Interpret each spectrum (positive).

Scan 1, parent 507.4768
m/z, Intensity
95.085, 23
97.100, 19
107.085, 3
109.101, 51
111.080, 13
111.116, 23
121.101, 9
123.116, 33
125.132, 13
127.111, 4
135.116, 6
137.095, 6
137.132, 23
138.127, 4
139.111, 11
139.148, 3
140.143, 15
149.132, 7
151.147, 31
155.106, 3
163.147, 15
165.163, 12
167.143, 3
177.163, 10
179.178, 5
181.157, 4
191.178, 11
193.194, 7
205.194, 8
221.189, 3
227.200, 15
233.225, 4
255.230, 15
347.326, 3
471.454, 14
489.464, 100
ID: Fragments with one fitting formula: 151.147 C11H19+, 123.116 C9H15+, 109.101 C8H13+. Retention time: 2403 s.

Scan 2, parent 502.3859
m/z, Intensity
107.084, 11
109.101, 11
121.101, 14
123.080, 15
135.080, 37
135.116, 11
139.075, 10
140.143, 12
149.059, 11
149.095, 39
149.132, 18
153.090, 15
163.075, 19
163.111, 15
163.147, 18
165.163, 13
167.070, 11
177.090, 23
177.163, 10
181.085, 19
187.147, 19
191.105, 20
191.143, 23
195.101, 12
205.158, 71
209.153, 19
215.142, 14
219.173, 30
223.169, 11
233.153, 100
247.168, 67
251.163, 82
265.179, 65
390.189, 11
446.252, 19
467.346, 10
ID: Candidate ion formulas, none certain: C31H52NO4+ (96% of fragment height). Under C31H52NO4+: assigned ions: 251.163 C15H23O3+, 247.168 C16H23O2+, 233.153 C15H21O2+, 205.158 C14H21O+. Retention time: 1998 s.

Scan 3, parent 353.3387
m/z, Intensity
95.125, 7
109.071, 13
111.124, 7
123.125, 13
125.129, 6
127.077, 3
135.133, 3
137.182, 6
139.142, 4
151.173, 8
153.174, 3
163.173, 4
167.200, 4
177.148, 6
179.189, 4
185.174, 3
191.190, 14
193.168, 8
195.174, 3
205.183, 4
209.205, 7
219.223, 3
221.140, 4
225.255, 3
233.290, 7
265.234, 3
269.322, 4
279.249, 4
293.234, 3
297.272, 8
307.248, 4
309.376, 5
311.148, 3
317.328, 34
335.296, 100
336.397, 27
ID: Ion formula C23H45O2+; adduct and structure open. This scan alone may not settle the call. Some main peaks are unassigned, so the spectrum may be mixed. Retention time: 1774 s.

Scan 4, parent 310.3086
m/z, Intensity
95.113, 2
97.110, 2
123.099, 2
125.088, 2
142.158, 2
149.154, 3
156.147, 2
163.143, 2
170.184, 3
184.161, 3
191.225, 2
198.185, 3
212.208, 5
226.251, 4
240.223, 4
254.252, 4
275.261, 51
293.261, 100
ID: Best ion formula, uncertain: C20H40NO+. Some main peaks are unassigned, so the spectrum may be mixed. Retention time: 1789 s.

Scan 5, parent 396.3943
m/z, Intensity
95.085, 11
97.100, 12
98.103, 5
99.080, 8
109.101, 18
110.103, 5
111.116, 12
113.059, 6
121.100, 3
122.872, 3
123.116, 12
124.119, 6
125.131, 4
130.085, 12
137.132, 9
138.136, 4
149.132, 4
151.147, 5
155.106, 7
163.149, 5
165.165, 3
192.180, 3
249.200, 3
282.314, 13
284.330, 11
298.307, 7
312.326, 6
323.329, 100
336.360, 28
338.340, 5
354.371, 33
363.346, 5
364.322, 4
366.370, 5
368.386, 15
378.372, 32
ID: Fragments with one fitting formula: 111.116 C8H15+, 109.101 C8H13+, 97.100 C7H13+. Retention time: 2287 s.

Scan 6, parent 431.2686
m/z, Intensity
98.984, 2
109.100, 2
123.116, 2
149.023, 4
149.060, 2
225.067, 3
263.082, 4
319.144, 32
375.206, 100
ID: Neutral losses: C4H8 to 375.206. Candidate ion formulas, none certain: C26H40O3P+ (85% of fragment height). Retention time: 2315 s.

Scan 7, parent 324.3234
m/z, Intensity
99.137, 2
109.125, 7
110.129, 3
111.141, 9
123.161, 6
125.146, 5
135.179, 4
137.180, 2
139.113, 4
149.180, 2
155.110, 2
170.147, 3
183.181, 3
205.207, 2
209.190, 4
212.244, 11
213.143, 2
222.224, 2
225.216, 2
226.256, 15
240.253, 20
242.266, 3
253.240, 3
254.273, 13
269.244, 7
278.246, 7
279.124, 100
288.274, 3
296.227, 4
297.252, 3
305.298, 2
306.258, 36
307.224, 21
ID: Best ion formula, uncertain: C21H42NO+. This scan alone may not settle the call. Retention time: 2135 s.

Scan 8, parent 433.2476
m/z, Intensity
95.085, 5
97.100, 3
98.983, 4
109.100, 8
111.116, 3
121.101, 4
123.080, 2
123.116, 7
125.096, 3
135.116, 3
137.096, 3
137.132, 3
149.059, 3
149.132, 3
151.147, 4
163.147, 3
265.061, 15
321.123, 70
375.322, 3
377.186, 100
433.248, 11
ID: Neutral losses: C4H8 to 377.186. Assigned ions: 377.186 C21H30O4P+, 321.123 C17H22O4P+, 265.061 C13H14O4P+, 109.100 C8H13+. Likely formula C25H37O4P ([M+H]+, ion C25H38O4P+). Retention time: 1944 s.

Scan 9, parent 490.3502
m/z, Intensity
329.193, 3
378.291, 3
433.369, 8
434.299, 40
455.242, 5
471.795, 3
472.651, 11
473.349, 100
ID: Best ion formula, uncertain: C29H48NO5+. Retention time: 1922 s.

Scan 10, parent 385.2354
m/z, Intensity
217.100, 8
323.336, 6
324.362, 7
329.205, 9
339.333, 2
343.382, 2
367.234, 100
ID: Ion formula C24H33O4+; adduct and structure open. This scan alone may not settle the call. Some main peaks are unassigned, so the spectrum may be mixed. Retention time: 2034 s.

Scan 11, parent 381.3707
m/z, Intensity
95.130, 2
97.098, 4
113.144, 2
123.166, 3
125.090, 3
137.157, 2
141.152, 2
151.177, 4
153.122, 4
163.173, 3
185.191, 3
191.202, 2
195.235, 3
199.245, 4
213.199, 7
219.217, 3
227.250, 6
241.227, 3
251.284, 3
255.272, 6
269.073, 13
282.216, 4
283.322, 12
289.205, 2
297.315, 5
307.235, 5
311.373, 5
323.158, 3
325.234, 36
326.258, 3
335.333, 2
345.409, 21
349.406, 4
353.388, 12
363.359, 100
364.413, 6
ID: Best ion formula, uncertain: C25H49O2+. Retention time: 2557 s.

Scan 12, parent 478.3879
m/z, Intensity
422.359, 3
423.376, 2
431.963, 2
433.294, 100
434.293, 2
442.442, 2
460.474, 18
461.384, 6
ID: Best ion formula, uncertain: C29H52NO4+. This scan alone may not settle the call. Some main peaks are unassigned, so the spectrum may be mixed. Retention time: 2382 s.

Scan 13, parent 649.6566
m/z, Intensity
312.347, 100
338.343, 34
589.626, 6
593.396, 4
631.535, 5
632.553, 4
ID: Best ion formula, uncertain: C42H85N2O2+. This scan alone may not settle the call. Retention time: 2133 s.

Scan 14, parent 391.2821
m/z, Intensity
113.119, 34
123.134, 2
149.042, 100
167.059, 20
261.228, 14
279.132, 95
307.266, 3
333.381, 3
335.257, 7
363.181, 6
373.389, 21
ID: Best ion formula, uncertain: C24H39O4+. This scan alone may not settle the call. Some main peaks are unassigned, so the spectrum may be mixed. Retention time: 2384 s.

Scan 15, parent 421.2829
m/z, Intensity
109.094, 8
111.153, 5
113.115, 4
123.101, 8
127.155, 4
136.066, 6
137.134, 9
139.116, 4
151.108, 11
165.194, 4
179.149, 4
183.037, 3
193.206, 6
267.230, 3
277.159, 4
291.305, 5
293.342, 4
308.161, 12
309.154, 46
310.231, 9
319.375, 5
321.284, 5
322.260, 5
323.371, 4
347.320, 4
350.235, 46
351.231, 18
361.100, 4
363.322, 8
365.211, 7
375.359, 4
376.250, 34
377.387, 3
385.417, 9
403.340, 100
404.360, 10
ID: Ion formula C27H37N2O2+; adduct and structure open. This scan alone may not settle the call. Retention time: 2477 s.

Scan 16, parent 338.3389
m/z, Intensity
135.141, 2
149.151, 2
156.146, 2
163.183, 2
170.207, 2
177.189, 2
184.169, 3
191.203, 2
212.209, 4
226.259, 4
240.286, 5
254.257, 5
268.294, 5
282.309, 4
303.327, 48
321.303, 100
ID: Ion formula C22H44NO+; adduct and structure open. This scan alone may not settle the call. Retention time: 2114 s.

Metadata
Sample origin: Homo sapiens
MS platform: LTQ Orbitrap Velos
Time: 48 h
Extract: MPLEx chloroform phase (lipids)
Method: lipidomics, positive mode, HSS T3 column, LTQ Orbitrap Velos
Treatment: icMERS-CoV infection
Material: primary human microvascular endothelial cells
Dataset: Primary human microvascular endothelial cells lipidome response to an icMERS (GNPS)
